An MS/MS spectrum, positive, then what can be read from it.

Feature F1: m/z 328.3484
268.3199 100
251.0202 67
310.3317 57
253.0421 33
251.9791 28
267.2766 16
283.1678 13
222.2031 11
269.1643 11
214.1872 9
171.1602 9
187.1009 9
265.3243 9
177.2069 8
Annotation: Unknown. RT 2659 s.

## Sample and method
Species: Homo sapiens
MS platform: LTQ Orbitrap Velos
Study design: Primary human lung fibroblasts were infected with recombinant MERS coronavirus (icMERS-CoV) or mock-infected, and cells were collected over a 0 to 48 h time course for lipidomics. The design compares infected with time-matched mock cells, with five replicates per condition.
Time: 48 h
Material: primary lung fibroblasts
Treatment: icMERS-CoV infection
Method: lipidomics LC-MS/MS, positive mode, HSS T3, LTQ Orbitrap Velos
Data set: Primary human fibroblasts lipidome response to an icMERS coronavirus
